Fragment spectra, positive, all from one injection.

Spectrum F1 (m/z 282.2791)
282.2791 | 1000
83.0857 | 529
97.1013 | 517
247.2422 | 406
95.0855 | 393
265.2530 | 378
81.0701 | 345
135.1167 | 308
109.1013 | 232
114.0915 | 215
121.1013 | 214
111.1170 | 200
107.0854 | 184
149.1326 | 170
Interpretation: Tentatively the lipid FA 18:1 amide (C18H35NO, [M+H]+). (p = 0.64). RT 0.1 min.
Peaks:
  81.0701: C6H9+
  83.0857: C6H11+ loss of C12H25NO
  95.0855: C7H11+ loss of C11H25NO
  97.1013: C7H13+ loss of C11H23NO
  107.0854: C8H11+ loss of C10H25NO
  109.1013: C8H13+ loss of C10H23NO
  111.1170: C8H15+ loss of C10H21NO
  114.0915: C6H12NO+ loss of C12H24
  135.1167: C10H15+ loss of C8H21NO
  149.1326: C11H17+ loss of C7H19NO
  247.2422: C18H31+ loss of H2O + NH3
  265.2530: C18H33O+ loss of NH3
  282.2791: C18H36NO+ (precursor)

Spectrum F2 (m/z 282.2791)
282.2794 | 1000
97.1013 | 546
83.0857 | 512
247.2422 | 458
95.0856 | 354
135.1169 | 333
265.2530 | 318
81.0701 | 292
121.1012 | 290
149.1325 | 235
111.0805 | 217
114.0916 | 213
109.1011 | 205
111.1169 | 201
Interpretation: Tentatively the lipid FA 18:1 amide (C18H35NO, [M+H]+). (p = 0.64). RT 0.2 min.
Peaks:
  81.0701: C6H9+
  83.0857: C6H11+ loss of C12H25NO
  95.0856: C7H11+ loss of C11H25NO
  97.1013: C7H13+ loss of C11H23NO
  109.1011: C8H13+ loss of C10H23NO
  111.0805: C7H11O+ loss of C11H25N
  111.1169: C8H15+ loss of C10H21NO
  114.0916: C6H12NO+ loss of C12H24
  135.1169: C10H15+ loss of C8H21NO
  149.1325: C11H17+ loss of C7H19NO
  247.2422: C18H31+ loss of H2O + NH3
  265.2530: C18H33O+ loss of NH3
  282.2794: C18H36NO+ (precursor)

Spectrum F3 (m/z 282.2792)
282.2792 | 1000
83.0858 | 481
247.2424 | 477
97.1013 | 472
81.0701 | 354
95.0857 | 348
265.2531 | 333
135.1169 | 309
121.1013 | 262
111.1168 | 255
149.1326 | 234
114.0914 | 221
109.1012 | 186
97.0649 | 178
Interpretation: Tentatively the lipid FA 18:1 amide (C18H35NO, [M+H]+). (p = 0.64). RT 0.4 min.
Peaks:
  81.0701: C6H9+
  83.0858: C6H11+ loss of C12H25NO
  95.0857: C7H11+ loss of C11H25NO
  97.0649: C6H9O+ loss of C12H27N
  97.1013: C7H13+ loss of C11H23NO
  109.1012: C8H13+ loss of C10H23NO
  111.1168: C8H15+ loss of C10H21NO
  114.0914: C6H12NO+ loss of C12H24
  135.1169: C10H15+ loss of C8H21NO
  149.1326: C11H17+ loss of C7H19NO
  247.2424: C18H31+ loss of H2O + NH3
  265.2531: C18H33O+ loss of NH3
  282.2792: C18H36NO+ (precursor)

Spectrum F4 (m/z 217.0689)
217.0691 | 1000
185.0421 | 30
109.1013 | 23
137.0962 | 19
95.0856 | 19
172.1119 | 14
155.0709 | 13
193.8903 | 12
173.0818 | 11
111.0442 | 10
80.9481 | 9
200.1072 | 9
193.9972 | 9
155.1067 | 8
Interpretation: Tentative composition C7H14NaO6+. This scan alone may not settle the call. RT 0.7 min.

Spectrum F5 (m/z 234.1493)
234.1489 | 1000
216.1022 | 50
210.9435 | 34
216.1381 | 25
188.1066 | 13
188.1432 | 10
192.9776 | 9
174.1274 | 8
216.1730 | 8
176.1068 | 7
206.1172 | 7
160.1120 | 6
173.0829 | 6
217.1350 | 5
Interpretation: Ion formula C14H20NO2+; adduct and structure open. This scan alone may not settle the call. RT 0.7 min.

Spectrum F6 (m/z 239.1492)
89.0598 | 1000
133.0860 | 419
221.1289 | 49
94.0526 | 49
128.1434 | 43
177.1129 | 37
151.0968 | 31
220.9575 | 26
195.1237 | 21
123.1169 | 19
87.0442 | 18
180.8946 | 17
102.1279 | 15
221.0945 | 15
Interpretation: [M+H]+ of C10H22O6, probably pentaethylene glycol, OCCOCCOCCOCCOCCO. Class: Organooxygen compounds. (p = 0.84). RT 0.7 min.
Peaks:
  89.0598: C4H9O2+ loss of C6H14O4
  133.0860: C6H13O3+ loss of C4H10O3
Possible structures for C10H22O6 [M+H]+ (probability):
  pentaethylene glycol, OCCOCCOCCOCCOCCO: 84%
  none of these: 16%

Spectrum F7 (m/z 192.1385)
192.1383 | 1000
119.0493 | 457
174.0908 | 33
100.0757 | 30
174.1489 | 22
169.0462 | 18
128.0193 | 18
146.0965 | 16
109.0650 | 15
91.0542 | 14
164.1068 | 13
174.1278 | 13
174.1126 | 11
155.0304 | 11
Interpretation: Ion formula C12H18NO+; adduct and structure open. This scan alone may not settle the call. (p = 0.97). RT 0.8 min.
Peaks:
  100.0757: C5H10NO+ loss of C7H8
  119.0493: C8H7O+ loss of C4H11N
  192.1383: C12H18NO+ (precursor)

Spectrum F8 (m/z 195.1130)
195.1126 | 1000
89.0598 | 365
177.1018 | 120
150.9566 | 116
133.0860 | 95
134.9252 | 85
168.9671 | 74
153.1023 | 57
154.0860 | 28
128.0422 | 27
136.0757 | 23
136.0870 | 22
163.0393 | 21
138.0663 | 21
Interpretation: Tentative composition C10H15N2O2+. This ion alone may not settle the call. (p = 0.75). RT 0.8 min.
Peaks:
  136.0757: C8H10NO+ loss of C2H5NO
  153.1023: C8H13N2O+ loss of C2H2O
  154.0860: C8H12NO2+ loss of C2H3N
  177.1018: C10H13N2O+ loss of H2O
  195.1126: C10H15N2O2+ (precursor)

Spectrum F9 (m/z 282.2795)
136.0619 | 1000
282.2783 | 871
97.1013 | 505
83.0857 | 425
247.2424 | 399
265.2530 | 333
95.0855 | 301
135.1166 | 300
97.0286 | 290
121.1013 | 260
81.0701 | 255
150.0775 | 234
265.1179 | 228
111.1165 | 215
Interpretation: Ion formula C18H36NO+; adduct and structure open. (p = 1.00). RT 0.8 min.
Peaks:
  81.0701: C6H9+
  83.0857: C6H11+ loss of C12H25NO
  95.0855: C7H11+ loss of C11H25NO
  97.1013: C7H13+ loss of C11H23NO
  111.1165: C8H15+ loss of C10H21NO
  135.1166: C10H15+ loss of C8H21NO
  247.2424: C18H31+ loss of H2O + NH3
  265.2530: C18H33O+ loss of NH3
  282.2783: C18H36NO+ (precursor)

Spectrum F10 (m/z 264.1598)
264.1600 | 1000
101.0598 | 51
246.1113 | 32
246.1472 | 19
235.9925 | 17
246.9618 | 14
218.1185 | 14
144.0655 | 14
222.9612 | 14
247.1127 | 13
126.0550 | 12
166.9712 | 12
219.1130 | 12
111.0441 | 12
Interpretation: C15H22NO3+; most likely C15H21NO3 as [M+H]+. No structure assigned. (p = 0.78). RT 0.8 min.
Peaks:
  101.0598: C5H9O2+ loss of C10H13NO
  111.0441: C6H7O2+ loss of C9H15NO
  126.0550: C6H8NO2+ loss of C9H14O
  144.0655: C6H10NO3+ loss of C9H12
  218.1185: C13H16NO2+ loss of C2H6O
  264.1600: C15H22NO3+ (precursor)
Possible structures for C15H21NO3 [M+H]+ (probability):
  6-oxo-6-(4-propan-2-ylanilino)hexanoic acid, CC(C)c1ccc(NC(=O)CCCCC(=O)O)cc1: 9%
  2-methyl-5-oxo-5-(4-propan-2-ylanilino)pentanoic acid, CC(CCC(=O)Nc1ccc(C(C)C)cc1)C(=O)O: 7%
  none of these: 84%

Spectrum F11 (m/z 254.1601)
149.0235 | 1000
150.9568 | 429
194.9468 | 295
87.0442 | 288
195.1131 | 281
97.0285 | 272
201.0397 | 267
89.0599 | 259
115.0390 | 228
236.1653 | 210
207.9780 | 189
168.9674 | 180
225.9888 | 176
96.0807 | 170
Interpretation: Ion formula C10H24NO6+; adduct and structure open. This scan alone may not settle the call. RT 0.9 min.

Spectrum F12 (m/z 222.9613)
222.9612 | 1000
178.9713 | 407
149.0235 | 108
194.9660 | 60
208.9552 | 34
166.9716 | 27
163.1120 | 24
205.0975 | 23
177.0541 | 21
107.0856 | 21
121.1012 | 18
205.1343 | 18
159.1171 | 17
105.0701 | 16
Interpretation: Neutral losses: CO to 194.9660, CO2 to 178.9713. RT 0.9 min.

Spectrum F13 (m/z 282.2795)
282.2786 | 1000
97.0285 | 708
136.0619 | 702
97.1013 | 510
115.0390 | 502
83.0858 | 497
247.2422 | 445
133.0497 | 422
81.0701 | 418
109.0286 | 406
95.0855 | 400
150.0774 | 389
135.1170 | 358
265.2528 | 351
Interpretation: Ion formula C18H36NO+; adduct and structure open. This scan alone may not settle the call. (p = 0.97). RT 0.9 min.
Peaks:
  81.0701: C6H9+
  83.0858: C6H11+ loss of C12H25NO
  95.0855: C7H11+ loss of C11H25NO
  97.1013: C7H13+ loss of C11H23NO
  135.1170: C10H15+ loss of C8H21NO
  247.2422: C18H31+ loss of H2O + NH3
  265.2528: C18H33O+ loss of NH3
  282.2786: C18H36NO+ (precursor)

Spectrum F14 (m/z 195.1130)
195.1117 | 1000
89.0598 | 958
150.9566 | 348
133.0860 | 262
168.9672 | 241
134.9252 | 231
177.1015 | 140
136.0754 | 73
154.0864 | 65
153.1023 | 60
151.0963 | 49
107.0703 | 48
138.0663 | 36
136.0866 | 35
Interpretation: Tentative composition C10H15N2O2+. This ion alone may not settle the call. (p = 0.82). RT 0.9 min.
Peaks:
  136.0754: C8H10NO+ loss of C2H5NO
  153.1023: C8H13N2O+ loss of C2H2O
  154.0864: C8H12NO2+ loss of C2H3N
  177.1015: C10H13N2O+ loss of H2O
  195.1117: C10H15N2O2+ (precursor)

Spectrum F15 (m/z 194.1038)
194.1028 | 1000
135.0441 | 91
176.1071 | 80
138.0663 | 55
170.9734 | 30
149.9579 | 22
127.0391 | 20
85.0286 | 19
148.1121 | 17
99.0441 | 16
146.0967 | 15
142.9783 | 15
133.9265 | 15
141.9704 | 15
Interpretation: Tentative composition C8H12N5O+. The call may need more than this one scan. RT 1.0 min.

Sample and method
Source given for the study: environmental samples
Instrument: Q Exactive
Study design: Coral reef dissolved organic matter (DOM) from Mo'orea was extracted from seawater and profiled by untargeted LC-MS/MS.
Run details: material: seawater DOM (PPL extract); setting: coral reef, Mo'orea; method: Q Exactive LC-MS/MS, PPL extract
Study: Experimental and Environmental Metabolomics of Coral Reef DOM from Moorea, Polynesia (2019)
